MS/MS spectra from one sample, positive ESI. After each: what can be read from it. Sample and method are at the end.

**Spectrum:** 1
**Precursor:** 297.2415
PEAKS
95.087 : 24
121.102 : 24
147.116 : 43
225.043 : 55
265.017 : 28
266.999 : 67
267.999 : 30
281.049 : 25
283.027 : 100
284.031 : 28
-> Ion formula probably C18H33O3+. Some main peaks are unassigned, so the spectrum may be mixed. Observed at 8.7 min.

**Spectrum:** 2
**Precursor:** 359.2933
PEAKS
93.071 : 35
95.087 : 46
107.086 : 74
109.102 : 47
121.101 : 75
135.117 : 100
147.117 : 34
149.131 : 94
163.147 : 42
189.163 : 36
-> [M+H-H2O]+ of C24H40O3; a weak lead is Lithocholic acid, CC(CCC(=O)O)C1CCC2C3CCC4CC(O)CCC4(C)C3CCC12C or something close to it. Likely class: Steroids and steroid derivatives. Observed at 8.8 min.
Fragment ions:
  m/z 93.071 C7H9+
  m/z 107.086 C8H11+
  m/z 109.102 C8H13+
  m/z 121.101 C9H13+
  m/z 135.117 C10H15+
  m/z 147.117 C11H15+
  m/z 149.131 C11H17+
  m/z 163.147 C12H19+ (loss of C12H20O2)
  m/z 189.163 C14H21+ (loss of C10H18O2)
Ranked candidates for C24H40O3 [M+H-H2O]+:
  Lithocholic acid, CC(CCC(=O)O)C1CCC2C3CCC4CC(O)CCC4(C)C3CCC12C (48%)
  CC(CCC(=O)O)C1CCC2C3CCC4CCCC(O)C4(C)C3CCC12C (4%)
  CC(CCC1CCC2C3CCC4CC(O)CCC4(C)C3CCC12C)C(=O)O (3%)
  something else (45%)

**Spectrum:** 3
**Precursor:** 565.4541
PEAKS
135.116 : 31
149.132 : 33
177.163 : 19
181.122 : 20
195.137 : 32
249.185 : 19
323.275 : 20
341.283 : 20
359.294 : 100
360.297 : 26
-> Low-mass fragments fit 149.132 C11H17+, 135.116 C10H15+. Observed at 8.9 min.

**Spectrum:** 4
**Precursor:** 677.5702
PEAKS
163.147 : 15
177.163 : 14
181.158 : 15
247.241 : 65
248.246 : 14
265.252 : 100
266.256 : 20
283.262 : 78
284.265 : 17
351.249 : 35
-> Ranked ion formulas (unconfirmed): C42H77O6+ (score 0.73, explains 80%). If right, neutral C42H76O6, [M+H]+. Assuming C42H77O6+: main product ions: 283.262 C18H35O2+, 265.252 C18H33O+, 247.241 C18H31+, 181.158 C12H21O+, 177.163 C13H21+, 163.147 C12H19+. Observed at 8.9 min.

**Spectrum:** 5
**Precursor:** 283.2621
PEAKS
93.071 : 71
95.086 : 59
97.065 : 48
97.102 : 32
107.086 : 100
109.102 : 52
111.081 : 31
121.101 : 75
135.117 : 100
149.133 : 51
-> Likely formula C18H34O2 ([M+H]+, ion C18H35O2+). Likely class: Fatty Acyls. Observed at 8.9 min.
Fragment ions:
  m/z 95.086 C7H11+ (loss of C11H24O2)
  m/z 97.065 C6H9O+ (loss of C12H26O)
  m/z 97.102 C7H13+ (loss of C11H22O2)
  m/z 107.086 C8H11+ (loss of C10H24O2)
  m/z 109.102 C8H13+ (loss of C10H22O2)
  m/z 111.081 C7H11O+ (loss of C11H24O)
  m/z 121.101 C9H13+ (loss of C9H22O2)
  m/z 135.117 C10H15+ (loss of C8H20O2)
  m/z 149.133 C11H17+ (loss of C7H18O2)

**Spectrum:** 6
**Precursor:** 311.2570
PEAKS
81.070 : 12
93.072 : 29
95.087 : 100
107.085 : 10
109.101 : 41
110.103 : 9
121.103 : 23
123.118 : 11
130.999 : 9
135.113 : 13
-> Ion formula probably C19H35O3+. This ion alone may not settle the call. Observed at 8.9 min.

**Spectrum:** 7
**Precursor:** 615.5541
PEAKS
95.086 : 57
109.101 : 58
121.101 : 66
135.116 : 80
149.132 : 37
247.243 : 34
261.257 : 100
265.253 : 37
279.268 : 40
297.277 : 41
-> Ranked ion formulas (unconfirmed): C37H75O6+ (score 0.73, explains 87%). If right, neutral C37H74O6, [M+H]+. Assuming C37H75O6+: fragment formulas: 279.268 C19H35O+, 265.253 C18H33O+, 261.257 C19H33+, 247.243 C18H31+, 149.132 C11H17+, 135.116 C10H15+, 121.101 C9H13+, 109.101 C8H13+, 95.086 C7H11+. Observed at 9.0 min.

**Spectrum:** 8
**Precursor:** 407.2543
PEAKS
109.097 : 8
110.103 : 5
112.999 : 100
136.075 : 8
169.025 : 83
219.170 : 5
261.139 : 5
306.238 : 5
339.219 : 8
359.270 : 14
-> Likely formula C20H39O6P ([M+H]+, ion C20H40O6P+). Observed at 9.0 min.
Fragment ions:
  m/z 112.999 CH6O4P+
  m/z 169.025 C4H10O5P+
Ranked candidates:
  CCCCCCCCCCCCCCCC(=O)OCC1COP(=O)(OC)O1 as [M+H]+ (in silico) (16%)
  CCCCCCCCCCCCCCCC(=O)OCC(O)COP(=O)(O)OC as [M+H-H2O]+ (9%)
  something else (75%)

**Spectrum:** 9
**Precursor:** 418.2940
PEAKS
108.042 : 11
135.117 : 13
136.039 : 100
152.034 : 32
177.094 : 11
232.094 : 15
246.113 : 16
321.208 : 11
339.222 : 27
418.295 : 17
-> Tentatively the lipid FA 18:1 amide of 5-aminosalicylic acid (C25H39NO4, [M+H]+). This scan alone may not settle the call. Observed at 9.0 min.
Fragment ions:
  m/z 135.117 C10H15+
  m/z 136.039 C7H6NO2+
  m/z 152.034 C7H6NO3+
  m/z 321.208 C22H27NO+•
  m/z 418.295 C25H40NO4+ precursor

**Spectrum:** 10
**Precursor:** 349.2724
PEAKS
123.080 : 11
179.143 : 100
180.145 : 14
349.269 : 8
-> [M+H]+ of C22H36O3; a weak lead is 12,15-Epoxy-13,14-dimethyleicosa-10,12,14-trienoic acid, CCCCCc1oc(C=CCCCCCCCCC(=O)O)c(C)c1C or something close to it. Observed at 9.1 min.
Fragment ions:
  m/z 123.080 C8H11O+
  m/z 179.143 C12H19O+ (loss of C10H18O2)
Ranked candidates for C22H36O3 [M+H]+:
  12,15-Epoxy-13,14-dimethyleicosa-10,12,14-trienoic acid, CCCCCc1oc(C=CCCCCCCCCC(=O)O)c(C)c1C (40%)
  10-(4-octylfuran-3-yl)dec-8-enoic acid, CCCCCCCCc1cocc1CC=CCCCCCCC(=O)O (4%)
  something else (56%)

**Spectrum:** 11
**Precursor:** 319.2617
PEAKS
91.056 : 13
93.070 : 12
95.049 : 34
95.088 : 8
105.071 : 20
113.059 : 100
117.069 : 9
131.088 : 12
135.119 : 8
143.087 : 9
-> The ion is C21H35O2+. This scan alone may not settle the call. Observed at 9.1 min.
Fragment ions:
  m/z 93.070 C7H9+
  m/z 95.049 C6H7O+
  m/z 113.059 C6H9O2+
  m/z 117.069 C9H9+

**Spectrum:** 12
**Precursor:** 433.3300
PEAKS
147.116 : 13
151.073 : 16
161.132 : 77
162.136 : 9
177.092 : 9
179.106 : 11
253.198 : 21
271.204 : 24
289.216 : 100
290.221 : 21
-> [M+H]+ of C27H44O4; probably Chlorogenin, CC1CCC2(OC1)OC1CC3C4CC(O)C5CC(O)CCC5(C)C4CCC3(C)C1C2C or a near isomer. Observed at 9.2 min.
Fragment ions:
  m/z 147.116 C11H15+
  m/z 161.132 C12H17+
  m/z 177.092 C11H13O2+
  m/z 179.106 C11H15O2+
  m/z 271.204 C19H27O+ (loss of C8H18O3)
  m/z 289.216 C19H29O2+ (loss of C8H16O2)
Ranked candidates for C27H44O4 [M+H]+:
  Gitogenin, CC1CCC2(OC1)OC1CC3C4CCC5CC(O)C(O)CC5(C)C4CCC3(C)C1C2C (30%)
  5beta-spirostan-1beta,3alpha-diol, CC1CCC2(OC1)OC1CC3C4CCC5CC(O)CC(O)C5(C)C4CCC3(C)C1C2C (9%)
  Digalogenin, CC1CCC2(OC1)OC1C(O)C3C4CCC5CC(O)CCC5(C)C4CCC3(C)C1C2C (8%)
  CC1CCC2(OC1)OC1CC3C4CCC5C(O)C(O)CCC5(C)C4CCC3(C)C1C2C (7%)
  Chlorogenin, CC1CCC2(OC1)OC1CC3C4CC(O)C5CC(O)CCC5(C)C4CCC3(C)C1C2C (6%)
  something else (40%)

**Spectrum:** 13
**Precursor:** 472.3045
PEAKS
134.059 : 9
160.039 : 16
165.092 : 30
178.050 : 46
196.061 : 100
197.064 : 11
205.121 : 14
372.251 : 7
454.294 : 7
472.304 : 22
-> Ion formula probably C28H42NO5+. This scan alone may not settle the call. Observed at 9.2 min.
Fragment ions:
  m/z 160.039 C9H6NO2+
  m/z 165.092 C10H13O2+
  m/z 178.050 C9H8NO3+
  m/z 196.061 C9H10NO4+
  m/z 205.121 C13H17O2+
  m/z 372.251 C23H34NO3+ (loss of C5H8O2)
  m/z 454.294 C28H40NO4+ (loss of H2O)
  m/z 472.304 C28H42NO5+ precursor

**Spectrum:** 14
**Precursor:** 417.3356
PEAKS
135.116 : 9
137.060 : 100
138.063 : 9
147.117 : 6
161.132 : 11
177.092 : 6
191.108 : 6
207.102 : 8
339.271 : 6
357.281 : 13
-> Ion formula probably C27H45O3+. This scan alone may not settle the call. Observed at 9.3 min.
Fragment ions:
  m/z 135.116 C10H15+
  m/z 137.060 C8H9O2+
  m/z 147.117 C11H15+
  m/z 161.132 C12H17+
  m/z 207.102 C12H15O3+

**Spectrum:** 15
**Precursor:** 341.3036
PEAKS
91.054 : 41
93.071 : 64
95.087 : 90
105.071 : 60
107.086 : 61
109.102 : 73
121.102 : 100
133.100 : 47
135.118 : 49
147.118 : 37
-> The ion is C21H41O3+. This scan alone may not settle the call. Observed at 9.3 min.

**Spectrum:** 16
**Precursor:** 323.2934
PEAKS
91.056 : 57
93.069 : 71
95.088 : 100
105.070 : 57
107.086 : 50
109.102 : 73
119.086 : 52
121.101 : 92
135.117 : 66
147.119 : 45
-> The ion is C21H39O2+. This ion alone may not settle the call. Observed at 9.3 min.

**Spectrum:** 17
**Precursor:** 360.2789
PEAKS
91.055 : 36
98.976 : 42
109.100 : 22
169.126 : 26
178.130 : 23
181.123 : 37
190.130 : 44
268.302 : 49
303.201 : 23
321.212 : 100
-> Not annotated. Observed at 9.3 min.

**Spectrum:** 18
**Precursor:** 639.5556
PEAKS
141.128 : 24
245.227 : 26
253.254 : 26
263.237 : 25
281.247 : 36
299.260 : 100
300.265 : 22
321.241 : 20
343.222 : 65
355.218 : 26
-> Low-mass fragments fit 141.128 C9H17O+. Observed at 9.4 min.

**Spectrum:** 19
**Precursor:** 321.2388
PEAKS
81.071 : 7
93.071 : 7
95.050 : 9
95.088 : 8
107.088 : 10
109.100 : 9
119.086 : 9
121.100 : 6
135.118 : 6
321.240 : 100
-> Ion formula probably C18H34NaO3+. This scan alone may not settle the call. Observed at 9.4 min.

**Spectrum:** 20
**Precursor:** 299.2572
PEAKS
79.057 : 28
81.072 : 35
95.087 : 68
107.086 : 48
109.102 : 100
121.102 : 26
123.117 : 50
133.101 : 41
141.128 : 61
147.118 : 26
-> Likely formula C18H34O3 ([M+H]+, ion C18H35O3+). Observed at 9.4 min.

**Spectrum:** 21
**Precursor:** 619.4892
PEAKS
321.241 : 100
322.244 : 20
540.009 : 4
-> Ion formula probably C36H68NaO6+. Observed at 9.4 min.

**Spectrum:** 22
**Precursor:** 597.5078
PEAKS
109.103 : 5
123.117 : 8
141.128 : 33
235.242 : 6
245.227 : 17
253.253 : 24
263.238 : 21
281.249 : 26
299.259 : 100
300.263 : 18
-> The ion is C36H69O6+. This scan alone may not settle the call. Observed at 9.4 min.
Fragment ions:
  m/z 123.117 C9H15+
  m/z 141.128 C9H17O+
  m/z 235.242 C17H31+
  m/z 245.227 C18H29+
  m/z 299.259 C18H35O3+

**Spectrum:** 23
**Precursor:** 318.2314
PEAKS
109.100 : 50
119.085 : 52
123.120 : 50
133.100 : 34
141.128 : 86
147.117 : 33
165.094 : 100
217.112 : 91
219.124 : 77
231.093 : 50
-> Low-mass fragments fit 141.128 C9H17O+. Observed at 9.4 min.

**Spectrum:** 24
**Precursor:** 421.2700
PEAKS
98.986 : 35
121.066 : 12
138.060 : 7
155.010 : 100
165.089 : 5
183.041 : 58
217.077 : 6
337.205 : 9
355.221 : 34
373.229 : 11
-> Ion formula probably C21H42O6P+. This ion alone may not settle the call. Observed at 9.5 min.
Fragment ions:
  m/z 155.010 C3H8O5P+
  m/z 183.041 C5H12O5P+

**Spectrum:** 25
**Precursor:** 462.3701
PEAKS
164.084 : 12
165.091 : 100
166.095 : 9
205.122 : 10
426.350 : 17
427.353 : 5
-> Ranked ion formulas (unconfirmed): C25H53NO4P+ (score 0.85, explains 54%); C27H48N3O3+ (score 0.08, explains 52%). If right, neutral C25H52NO4P, [M+H]+. Mass differences fit 2 H2O to 426.350. Low-mass fragments fit 165.091 C10H13O2+. Observed at 9.6 min.

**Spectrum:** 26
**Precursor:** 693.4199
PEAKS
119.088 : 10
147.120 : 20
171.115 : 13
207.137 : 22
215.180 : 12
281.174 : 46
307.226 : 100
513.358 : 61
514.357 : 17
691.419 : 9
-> Mass differences fit C6H12O6 to 513.358. Observed at 9.6 min.

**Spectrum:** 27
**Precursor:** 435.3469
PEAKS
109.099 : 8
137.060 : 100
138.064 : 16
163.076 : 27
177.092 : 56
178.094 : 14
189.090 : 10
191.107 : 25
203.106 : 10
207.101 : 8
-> Low-mass fragments fit 137.060 C8H9O2+. Observed at 9.6 min.

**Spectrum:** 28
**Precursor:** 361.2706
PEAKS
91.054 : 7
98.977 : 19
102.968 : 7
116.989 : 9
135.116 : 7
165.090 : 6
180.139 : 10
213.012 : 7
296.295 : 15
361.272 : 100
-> The ion is C21H38NaO3+. This ion alone may not settle the call. Observed at 9.7 min.

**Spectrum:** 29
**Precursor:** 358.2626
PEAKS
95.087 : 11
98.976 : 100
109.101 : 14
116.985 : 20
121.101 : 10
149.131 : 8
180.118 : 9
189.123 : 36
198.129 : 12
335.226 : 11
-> Low-mass fragments fit 121.101 C9H13+, 109.101 C8H13+. Observed at 9.7 min.

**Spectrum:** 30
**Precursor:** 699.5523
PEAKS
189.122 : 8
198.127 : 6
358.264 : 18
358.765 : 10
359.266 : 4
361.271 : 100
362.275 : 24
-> Ion formula probably C42H76NaO6+. Observed at 9.7 min.

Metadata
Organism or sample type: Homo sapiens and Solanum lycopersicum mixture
MS platform: maXis
Study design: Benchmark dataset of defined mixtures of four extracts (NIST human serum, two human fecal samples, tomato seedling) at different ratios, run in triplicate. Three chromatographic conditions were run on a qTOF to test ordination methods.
This injection: serum percent: 25; extract: 70/30 methanol/water, SPE Oasis HLB; material: mixture of human serum (NIST SRM 1950), human fecal extracts and tomato seedling extract
Study: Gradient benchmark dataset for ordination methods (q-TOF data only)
